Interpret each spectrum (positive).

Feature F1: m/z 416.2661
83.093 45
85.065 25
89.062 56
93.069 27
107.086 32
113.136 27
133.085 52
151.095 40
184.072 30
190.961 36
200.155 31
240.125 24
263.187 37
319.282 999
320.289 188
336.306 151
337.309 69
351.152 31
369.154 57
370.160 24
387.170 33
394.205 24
Tentatively 2-[2-(2-dodecoxyethoxy)ethoxy]ethyl hydrogen sulfate, CCCCCCCCCCCCOCCOCCOCCOS(=O)(=O)O or a related isomer (C18H38O7S, [M+NH4]+). It comes off at 358 s.
Peak assignments: 319.282 C18H39O4+ (H3NO3S lost); 133.085 C6H13O3+
Candidates for C18H38O7S [M+NH4]+, with the chance of each: 2-[2-(2-dodecoxyethoxy)ethoxy]ethyl hydrogen sulfate, CCCCCCCCCCCCOCCOCCOCCOS(=O)(=O)O: 60%; other: 40%

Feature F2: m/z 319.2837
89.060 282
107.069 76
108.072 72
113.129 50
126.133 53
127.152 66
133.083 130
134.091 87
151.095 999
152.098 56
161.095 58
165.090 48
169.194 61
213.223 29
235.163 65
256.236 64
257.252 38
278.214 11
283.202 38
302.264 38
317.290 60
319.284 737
Likely formula C18H38O4 ([M+H]+, ion C18H39O4+). This scan alone may not settle the call. It comes off at 358 s.
Peak assignments: 319.284 C18H39O4+ (precursor); 169.194 C12H25+; 151.095 C6H15O4+
Candidates for C18H38O4 [M+H]+, with the chance of each: Triethylene Glycol Monododecyl Ether, CCCCCCCCCCCCOCCOCCOCCO: 29%; 2-[2-(2-dodecan-2-yloxyethoxy)ethoxy]ethanol, CCCCCCCCCCC(C)OCCOCCOCCO: 3%; other: 68%

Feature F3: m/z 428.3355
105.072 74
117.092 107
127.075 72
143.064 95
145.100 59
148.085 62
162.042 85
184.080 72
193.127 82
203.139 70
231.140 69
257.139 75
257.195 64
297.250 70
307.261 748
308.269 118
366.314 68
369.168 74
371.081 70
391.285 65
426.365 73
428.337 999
Formula candidates: C24H46NO5+, score 0.19. Low-mass fragments fit 117.092 C6H13O2+. It comes off at 352 s.

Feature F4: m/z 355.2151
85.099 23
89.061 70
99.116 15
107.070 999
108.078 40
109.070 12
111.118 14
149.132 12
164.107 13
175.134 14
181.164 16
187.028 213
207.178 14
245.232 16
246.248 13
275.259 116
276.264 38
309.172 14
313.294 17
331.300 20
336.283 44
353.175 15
[M+H]+ of C16H34O6S; probably 2-(2-dodecoxyethoxy)ethyl hydrogen sulfate, CCCCCCCCCCCCOCCOCCOS(=O)(=O)O or a near isomer. Class: Organic sulfuric acids and derivatives. It comes off at 355 s.
Peak assignments: 275.259 C16H35O3+ (SO3 lost); 187.028 C4H11O6S+; 107.070 C4H11O3+; 89.061 C4H9O2+
Candidates for C16H34O6S [M+H]+, with the chance of each: 2-(2-dodecoxyethoxy)ethyl hydrogen sulfate, CCCCCCCCCCCCOCCOCCOS(=O)(=O)O: 74%; other: 26%

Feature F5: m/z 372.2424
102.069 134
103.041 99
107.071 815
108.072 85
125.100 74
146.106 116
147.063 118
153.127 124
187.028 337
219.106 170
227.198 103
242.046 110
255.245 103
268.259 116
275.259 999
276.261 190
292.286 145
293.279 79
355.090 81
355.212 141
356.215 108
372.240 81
Tentatively 2-(2-dodecoxyethoxy)ethyl hydrogen sulfate, CCCCCCCCCCCCOCCOCCOS(=O)(=O)O or a related isomer (C16H34O6S, [M+NH4]+). It comes off at 354 s.
Peak assignments: 372.240 C16H38NO6S+ (precursor); 355.212 C16H35O6S+ (NH3 lost); 275.259 C16H35O3+ (H3NO3S lost); 187.028 C4H11O6S+; 153.127 C10H17O+; 107.071 C4H11O3+
Candidates for C16H34O6S [M+NH4]+, with the chance of each: 2-(2-dodecoxyethoxy)ethyl hydrogen sulfate, CCCCCCCCCCCCOCCOCCOS(=O)(=O)O: 59%; other: 41%

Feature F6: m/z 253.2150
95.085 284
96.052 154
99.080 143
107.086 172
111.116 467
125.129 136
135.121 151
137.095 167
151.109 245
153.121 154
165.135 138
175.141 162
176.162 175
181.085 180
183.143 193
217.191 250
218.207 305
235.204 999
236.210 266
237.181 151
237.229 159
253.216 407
Tentative composition C16H29O2+. It comes off at 349 s.

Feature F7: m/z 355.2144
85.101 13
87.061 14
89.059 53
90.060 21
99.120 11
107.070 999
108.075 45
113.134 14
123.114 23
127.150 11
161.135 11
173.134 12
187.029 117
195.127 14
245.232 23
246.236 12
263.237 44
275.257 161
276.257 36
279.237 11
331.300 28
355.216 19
Likely formula C16H34O6S ([M+H]+, ion C16H35O6S+). Another ion of the same compound would help confirm this. It comes off at 354 s.
Peak assignments: 355.216 C16H35O6S+ (precursor); 275.257 C16H35O3+ (SO3 lost); 107.070 C4H11O3+; 89.059 C4H9O2+

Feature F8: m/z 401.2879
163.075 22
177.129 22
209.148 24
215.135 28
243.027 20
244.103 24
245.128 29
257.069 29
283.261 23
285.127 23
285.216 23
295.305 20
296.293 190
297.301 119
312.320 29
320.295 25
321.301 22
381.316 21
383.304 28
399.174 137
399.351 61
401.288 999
Tentative composition C20H42NaO6+. Another ion of the same compound would help confirm this. It comes off at 356 s.

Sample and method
Source: Homo sapiens
Acquired on: maXis
Preparation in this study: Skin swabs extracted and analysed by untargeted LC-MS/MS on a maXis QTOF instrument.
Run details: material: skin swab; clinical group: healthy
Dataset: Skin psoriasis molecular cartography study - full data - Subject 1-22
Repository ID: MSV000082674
